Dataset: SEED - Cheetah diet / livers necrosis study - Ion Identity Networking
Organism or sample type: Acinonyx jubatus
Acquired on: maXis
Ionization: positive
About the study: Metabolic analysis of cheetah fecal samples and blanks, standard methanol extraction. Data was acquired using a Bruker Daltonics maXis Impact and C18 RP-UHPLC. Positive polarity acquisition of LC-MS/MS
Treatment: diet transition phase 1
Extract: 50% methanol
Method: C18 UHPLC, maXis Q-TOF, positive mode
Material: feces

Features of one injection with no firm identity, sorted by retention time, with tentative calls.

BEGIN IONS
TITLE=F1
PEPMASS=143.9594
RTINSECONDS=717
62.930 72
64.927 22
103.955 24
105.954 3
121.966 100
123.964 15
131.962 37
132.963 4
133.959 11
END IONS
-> Likely inorganic or metal-containing ion.

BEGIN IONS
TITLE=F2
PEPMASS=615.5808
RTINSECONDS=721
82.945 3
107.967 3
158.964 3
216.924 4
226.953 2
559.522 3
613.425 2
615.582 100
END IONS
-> Likely inorganic or metal-containing ion.

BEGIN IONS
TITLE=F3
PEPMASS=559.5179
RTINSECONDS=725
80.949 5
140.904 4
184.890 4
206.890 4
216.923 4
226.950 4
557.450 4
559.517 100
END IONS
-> Likely inorganic or metal-containing ion.

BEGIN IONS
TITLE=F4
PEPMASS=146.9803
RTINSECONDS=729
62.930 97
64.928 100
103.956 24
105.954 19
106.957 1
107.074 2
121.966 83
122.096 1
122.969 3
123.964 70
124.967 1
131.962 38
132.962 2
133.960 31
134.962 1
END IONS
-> Likely inorganic or metal-containing ion.

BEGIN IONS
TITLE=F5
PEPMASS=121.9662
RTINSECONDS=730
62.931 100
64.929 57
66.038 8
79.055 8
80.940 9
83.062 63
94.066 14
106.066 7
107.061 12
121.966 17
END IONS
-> Likely inorganic or metal-containing ion. A better scan would help confirm this.

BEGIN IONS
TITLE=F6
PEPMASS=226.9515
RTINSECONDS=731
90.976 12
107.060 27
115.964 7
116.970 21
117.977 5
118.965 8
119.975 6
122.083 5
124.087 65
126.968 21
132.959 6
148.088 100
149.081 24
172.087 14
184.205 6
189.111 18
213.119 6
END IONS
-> Likely inorganic or metal-containing ion. A better scan would help confirm this.

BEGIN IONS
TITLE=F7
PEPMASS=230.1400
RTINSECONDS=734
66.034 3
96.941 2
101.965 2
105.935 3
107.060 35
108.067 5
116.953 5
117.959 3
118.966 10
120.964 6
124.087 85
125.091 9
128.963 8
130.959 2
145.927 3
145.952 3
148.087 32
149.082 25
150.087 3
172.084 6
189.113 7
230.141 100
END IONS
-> Best ion formula, uncertain: C12H16N5+. A better scan would help confirm this.
Peak assignments: 107.060: C6H7N2+; 124.087: C6H10N3+; 148.087: C8H10N3+; 149.082: C7H9N4+; 189.113: C10H13N4+; 230.141: C12H16N5+ (precursor)

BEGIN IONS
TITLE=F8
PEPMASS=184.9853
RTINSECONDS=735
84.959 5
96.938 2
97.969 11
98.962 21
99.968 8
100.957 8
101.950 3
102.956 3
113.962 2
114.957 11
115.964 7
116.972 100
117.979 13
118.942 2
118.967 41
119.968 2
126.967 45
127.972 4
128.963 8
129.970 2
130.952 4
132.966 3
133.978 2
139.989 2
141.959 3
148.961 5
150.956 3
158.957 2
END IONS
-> Likely inorganic or metal-containing ion.
